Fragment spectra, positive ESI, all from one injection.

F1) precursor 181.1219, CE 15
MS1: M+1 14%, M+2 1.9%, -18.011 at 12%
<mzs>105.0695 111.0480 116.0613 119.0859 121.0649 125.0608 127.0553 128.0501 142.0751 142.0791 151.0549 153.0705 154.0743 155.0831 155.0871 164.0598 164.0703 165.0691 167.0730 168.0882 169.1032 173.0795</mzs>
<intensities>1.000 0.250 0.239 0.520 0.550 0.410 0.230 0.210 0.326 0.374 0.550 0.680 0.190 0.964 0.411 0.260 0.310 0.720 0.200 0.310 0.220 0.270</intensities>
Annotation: Best ion formula, uncertain: C11H17O2+. Much of the strong signal is not assigned to this ion. Elutes at 679 s.

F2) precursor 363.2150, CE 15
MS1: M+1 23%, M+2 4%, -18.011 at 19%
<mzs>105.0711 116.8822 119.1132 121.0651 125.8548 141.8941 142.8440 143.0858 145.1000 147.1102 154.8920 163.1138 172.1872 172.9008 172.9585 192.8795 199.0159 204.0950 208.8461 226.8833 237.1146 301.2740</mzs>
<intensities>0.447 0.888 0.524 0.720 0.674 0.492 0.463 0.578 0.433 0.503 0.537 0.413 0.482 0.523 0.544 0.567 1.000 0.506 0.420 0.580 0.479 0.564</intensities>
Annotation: Ion formula C21H31O5+; adduct and structure open. Much of the strong signal is not assigned to this ion. Elutes at 648 s.

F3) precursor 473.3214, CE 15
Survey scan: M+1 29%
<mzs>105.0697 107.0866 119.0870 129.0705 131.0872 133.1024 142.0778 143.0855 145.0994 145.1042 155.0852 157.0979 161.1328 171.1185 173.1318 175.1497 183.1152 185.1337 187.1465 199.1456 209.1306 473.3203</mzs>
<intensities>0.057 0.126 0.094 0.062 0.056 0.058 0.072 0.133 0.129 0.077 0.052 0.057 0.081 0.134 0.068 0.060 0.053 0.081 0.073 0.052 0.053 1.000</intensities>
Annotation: Fragments with one fitting formula: 173.1318 C13H17+, 161.1328 C12H17+, 155.0852 C12H11+, 143.0855 C11H11+, 129.0705 C10H9+, 105.0697 C8H9+. Elutes at 685 s.

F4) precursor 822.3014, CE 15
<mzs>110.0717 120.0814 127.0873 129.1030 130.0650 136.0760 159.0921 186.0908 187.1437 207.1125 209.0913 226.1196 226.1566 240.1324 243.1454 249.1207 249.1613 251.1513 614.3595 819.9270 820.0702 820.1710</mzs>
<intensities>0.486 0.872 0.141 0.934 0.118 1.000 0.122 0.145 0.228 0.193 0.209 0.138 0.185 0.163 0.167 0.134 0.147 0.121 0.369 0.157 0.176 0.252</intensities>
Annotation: Fragments with one fitting formula: 159.0921 C10H11N2+, 136.0760 C8H10NO+, 130.0650 C9H8N+, 129.1030 C6H13N2O+, 127.0873 C6H11N2O+, 120.0814 C8H10N+. Possible markers: 136.0760 (tyrosine immonium), 120.0814 (phenylalanine immonium). The spectrum may be mixed. Elutes at 641 s.

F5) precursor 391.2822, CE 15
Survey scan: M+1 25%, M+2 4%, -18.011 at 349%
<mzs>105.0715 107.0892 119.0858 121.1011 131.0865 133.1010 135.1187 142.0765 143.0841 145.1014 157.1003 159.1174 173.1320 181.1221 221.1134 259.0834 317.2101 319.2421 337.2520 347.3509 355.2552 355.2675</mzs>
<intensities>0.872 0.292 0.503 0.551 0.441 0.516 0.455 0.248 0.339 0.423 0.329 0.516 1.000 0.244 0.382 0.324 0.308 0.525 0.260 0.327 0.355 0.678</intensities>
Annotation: Ion formula C24H39O4+; adduct and structure open. Elutes at 676 s.

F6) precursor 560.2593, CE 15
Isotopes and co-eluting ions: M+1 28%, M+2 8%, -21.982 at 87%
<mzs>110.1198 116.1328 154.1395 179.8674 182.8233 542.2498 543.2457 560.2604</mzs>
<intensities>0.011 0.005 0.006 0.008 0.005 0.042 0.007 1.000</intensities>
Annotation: Losses from the precursor: H2O to 542.2498. Candidate ion formulas, none certain: C31H39NNaO7+ (score 0.10, explains 29%). Elutes at 657 s.

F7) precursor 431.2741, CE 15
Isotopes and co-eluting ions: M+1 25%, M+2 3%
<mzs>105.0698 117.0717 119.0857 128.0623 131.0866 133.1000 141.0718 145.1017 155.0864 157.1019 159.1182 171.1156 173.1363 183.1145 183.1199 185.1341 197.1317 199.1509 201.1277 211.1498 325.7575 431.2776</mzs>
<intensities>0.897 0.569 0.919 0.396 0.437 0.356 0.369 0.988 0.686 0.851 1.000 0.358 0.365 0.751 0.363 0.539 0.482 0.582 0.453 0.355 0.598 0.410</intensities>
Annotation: Fragments with one fitting formula: 157.1019 C12H13+, 155.0864 C12H11+, 145.1017 C11H13+, 119.0857 C9H11+, 105.0698 C8H9+. Elutes at 666 s.

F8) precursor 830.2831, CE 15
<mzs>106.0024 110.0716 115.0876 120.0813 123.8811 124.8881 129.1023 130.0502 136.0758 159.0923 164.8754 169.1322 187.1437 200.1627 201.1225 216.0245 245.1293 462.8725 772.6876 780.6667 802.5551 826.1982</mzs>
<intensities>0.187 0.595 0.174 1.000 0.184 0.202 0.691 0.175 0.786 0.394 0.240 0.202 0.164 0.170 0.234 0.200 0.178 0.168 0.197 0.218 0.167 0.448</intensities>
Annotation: Fragments with one fitting formula: 159.0923 C10H11N2+, 136.0758 C8H10NO+, 130.0502 C5H8NO3+, 129.1023 C6H13N2O+, 120.0813 C8H10N+. Possible markers: 159.0923 (tryptophan immonium), 136.0758 (tyrosine immonium), 120.0813 (phenylalanine immonium). The spectrum may be mixed. Elutes at 635 s.

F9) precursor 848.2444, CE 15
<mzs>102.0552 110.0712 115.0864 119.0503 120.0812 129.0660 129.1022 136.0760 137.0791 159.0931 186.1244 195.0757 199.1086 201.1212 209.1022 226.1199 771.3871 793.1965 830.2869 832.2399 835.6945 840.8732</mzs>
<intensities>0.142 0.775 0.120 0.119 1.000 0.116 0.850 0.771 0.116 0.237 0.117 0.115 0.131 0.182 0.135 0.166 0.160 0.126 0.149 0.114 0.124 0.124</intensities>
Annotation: Fragments with one fitting formula: 136.0760 C8H10NO+, 129.0660 C5H9N2O2+, 120.0812 C8H10N+, 115.0864 C5H11N2O+, 110.0712 C5H8N3+, 102.0552 C4H8NO2+. Possible markers: 136.0760 (tyrosine immonium), 120.0812 (phenylalanine immonium), 110.0712 (histidine immonium). The spectrum may be mixed. Elutes at 628 s.

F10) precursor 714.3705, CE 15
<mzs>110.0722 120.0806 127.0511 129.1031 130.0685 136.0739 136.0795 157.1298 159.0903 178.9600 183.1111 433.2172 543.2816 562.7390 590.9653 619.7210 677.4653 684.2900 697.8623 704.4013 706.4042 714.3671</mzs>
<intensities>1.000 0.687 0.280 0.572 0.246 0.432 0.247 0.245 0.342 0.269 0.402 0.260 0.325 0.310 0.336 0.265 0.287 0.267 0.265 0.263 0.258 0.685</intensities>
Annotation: Fragments with one fitting formula: 129.1031 C6H13N2O+, 120.0806 C8H10N+. Possible markers: 120.0806 (phenylalanine immonium). The spectrum may be mixed. Elutes at 633 s.

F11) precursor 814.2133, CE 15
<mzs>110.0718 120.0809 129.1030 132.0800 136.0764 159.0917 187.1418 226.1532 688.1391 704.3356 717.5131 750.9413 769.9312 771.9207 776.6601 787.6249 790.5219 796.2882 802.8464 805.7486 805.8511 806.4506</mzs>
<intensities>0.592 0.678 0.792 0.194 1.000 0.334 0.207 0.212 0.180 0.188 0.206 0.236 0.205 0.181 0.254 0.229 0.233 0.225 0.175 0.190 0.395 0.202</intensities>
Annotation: Fragments with one fitting formula: 159.0917 C10H11N2+, 136.0764 C8H10NO+, 129.1030 C6H13N2O+, 120.0809 C8H10N+. Possible markers: 159.0917 (tryptophan immonium), 136.0764 (tyrosine immonium), 120.0809 (phenylalanine immonium). The spectrum may be mixed. Elutes at 664 s.

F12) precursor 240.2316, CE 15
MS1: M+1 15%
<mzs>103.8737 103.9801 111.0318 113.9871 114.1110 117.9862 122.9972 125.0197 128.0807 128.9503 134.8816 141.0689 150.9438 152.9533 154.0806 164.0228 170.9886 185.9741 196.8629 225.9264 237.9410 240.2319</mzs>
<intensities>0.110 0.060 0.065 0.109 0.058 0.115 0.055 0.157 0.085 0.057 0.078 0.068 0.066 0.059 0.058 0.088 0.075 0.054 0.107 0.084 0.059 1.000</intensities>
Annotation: Ion formula C15H30NO+; adduct and structure open. This scan alone may not settle the call. Elutes at 687 s.

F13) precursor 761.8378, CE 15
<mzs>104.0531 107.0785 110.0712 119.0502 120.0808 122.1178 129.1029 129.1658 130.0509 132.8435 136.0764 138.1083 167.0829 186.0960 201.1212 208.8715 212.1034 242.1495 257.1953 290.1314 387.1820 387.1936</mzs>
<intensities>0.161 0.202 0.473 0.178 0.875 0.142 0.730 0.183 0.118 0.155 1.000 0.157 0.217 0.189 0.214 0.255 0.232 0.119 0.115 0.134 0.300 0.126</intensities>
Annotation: Fragments with one fitting formula: 136.0764 C8H10NO+, 129.1029 C6H13N2O+, 120.0808 C8H10N+, 110.0712 C5H8N3+. Possible markers: 136.0764 (tyrosine immonium), 120.0808 (phenylalanine immonium), 110.0712 (histidine immonium). The spectrum may be mixed. Elutes at 639 s.

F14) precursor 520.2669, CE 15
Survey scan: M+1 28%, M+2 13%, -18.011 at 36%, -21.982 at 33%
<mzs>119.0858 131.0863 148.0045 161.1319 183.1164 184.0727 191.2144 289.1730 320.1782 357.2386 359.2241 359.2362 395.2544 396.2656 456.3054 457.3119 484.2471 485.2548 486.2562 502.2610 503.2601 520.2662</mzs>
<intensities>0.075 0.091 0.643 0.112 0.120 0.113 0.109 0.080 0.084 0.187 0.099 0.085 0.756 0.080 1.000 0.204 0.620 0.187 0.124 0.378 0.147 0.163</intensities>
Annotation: Best ion formula, uncertain: C26H43NNaO6S+. Elutes at 658 s.

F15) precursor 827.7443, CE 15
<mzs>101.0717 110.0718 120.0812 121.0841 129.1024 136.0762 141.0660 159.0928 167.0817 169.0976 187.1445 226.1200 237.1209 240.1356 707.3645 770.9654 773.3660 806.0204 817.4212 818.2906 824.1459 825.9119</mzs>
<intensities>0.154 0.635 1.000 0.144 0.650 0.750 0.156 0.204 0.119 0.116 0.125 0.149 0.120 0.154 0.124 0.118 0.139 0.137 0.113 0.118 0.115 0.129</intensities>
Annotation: Fragments with one fitting formula: 169.0976 C8H13N2O2+, 167.0817 C8H11N2O2+, 141.0660 C6H9N2O2+, 136.0762 C8H10NO+, 129.1024 C6H13N2O+, 120.0812 C8H10N+, 101.0717 C4H9N2O+. Possible markers: 136.0762 (tyrosine immonium), 120.0812 (phenylalanine immonium). The spectrum may be mixed. Elutes at 645 s.

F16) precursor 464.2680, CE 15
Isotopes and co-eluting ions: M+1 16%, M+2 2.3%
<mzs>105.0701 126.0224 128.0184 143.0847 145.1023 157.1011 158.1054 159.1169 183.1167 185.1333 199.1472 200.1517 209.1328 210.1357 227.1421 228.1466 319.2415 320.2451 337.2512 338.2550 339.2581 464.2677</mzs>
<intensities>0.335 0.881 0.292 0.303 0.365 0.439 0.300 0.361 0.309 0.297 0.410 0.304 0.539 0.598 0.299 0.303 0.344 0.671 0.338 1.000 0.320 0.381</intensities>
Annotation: Fragments with one fitting formula: 159.1169 C12H15+, 157.1011 C12H13+, 105.0701 C8H9+. Elutes at 655 s.

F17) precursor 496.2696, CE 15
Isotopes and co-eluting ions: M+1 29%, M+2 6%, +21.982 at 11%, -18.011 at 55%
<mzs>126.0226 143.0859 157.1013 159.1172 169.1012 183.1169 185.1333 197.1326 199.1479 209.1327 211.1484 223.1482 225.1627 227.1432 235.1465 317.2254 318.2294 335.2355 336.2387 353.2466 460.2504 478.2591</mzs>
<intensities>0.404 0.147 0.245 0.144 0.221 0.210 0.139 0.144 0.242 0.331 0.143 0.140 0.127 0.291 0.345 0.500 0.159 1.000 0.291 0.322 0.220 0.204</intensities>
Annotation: Ion formula C26H42NO6S+; adduct and structure open. Elutes at 636 s.
Peaks:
  126.0226 C2H8NO3S+
  143.0859 C11H11+
  157.1013 C12H13+
  159.1172 C12H15+
  169.1012 C13H13+
  183.1169 C14H15+
  185.1333 C14H17+
  197.1326 C15H17+
  199.1479 C15H19+
  209.1327 C16H17+
  211.1484 C16H19+
  223.1482 C17H19+
  227.1432 C16H19O+
  317.2254 C24H29+ (C2H13NO6S lost)
  353.2466 C24H33O2+ (C2H9NO4S lost)
  460.2504 C26H38NO4S+ (2 H2O lost)

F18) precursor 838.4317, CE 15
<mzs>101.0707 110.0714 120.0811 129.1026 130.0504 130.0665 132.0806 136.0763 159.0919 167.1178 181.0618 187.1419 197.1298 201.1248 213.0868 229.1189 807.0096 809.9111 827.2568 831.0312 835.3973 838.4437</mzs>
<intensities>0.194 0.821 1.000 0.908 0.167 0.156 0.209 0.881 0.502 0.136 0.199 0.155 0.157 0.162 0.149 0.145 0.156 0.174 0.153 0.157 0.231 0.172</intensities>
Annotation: Best ion formula, uncertain: C43H56N11O7+. The spectrum may be mixed. Elutes at 634 s.
Peaks:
  101.0707 C4H9N2O+
  110.0714 C5H8N3+
  120.0811 C8H10N+
  129.1026 C6H13N2O+
  130.0504 C5H8NO3+
  132.0806 C9H10N+
  136.0763 C8H10NO+
  159.0919 C10H11N2+
  167.1178 C9H15N2O+
  181.0618 C8H9N2O3+
  213.0868 C9H13N2O4+
  838.4437 C43H56N11O7+ (precursor)

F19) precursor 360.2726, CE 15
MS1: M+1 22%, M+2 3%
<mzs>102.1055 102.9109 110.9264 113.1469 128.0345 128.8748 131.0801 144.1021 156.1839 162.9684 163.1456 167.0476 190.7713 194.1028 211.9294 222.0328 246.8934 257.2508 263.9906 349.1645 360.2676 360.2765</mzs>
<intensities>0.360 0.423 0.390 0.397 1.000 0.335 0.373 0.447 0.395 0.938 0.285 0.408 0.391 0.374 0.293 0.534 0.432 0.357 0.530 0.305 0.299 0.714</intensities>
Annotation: Fragments with one fitting formula: 144.1021 C7H14NO2+, 128.0345 C5H6NO3+. Elutes at 670 s.

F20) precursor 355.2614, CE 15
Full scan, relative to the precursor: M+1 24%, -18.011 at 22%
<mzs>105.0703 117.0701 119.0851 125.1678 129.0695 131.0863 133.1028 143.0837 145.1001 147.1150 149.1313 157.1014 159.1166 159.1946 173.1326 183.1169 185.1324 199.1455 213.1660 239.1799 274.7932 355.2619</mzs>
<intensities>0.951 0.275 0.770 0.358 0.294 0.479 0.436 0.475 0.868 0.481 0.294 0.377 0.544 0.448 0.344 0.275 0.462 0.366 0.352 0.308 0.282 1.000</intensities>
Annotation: Best ion formula, uncertain: C24H35O2+. Elutes at 666 s.

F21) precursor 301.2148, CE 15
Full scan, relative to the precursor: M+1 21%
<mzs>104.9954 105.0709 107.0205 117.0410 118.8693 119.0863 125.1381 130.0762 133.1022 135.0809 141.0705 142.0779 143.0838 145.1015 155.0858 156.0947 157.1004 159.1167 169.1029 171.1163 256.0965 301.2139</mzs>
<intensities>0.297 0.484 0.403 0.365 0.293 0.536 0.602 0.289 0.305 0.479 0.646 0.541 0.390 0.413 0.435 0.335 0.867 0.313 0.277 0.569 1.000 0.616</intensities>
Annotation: Fragments with one fitting formula: 171.1163 C13H15+, 159.1167 C12H15+, 155.0858 C12H11+, 145.1015 C11H13+, 135.0809 C9H11O+, 119.0863 C9H11+. Elutes at 684 s.

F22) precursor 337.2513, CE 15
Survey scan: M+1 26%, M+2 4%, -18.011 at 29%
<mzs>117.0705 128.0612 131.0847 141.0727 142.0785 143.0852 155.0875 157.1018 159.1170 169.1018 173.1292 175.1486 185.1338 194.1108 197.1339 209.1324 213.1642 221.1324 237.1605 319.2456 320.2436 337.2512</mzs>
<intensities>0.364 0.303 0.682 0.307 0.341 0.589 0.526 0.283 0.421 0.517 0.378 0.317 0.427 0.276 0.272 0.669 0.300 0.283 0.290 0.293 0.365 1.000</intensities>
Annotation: Best ion formula, uncertain: C24H33O+. Elutes at 675 s.

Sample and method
Instrument: Waters SYNAPT G2-S
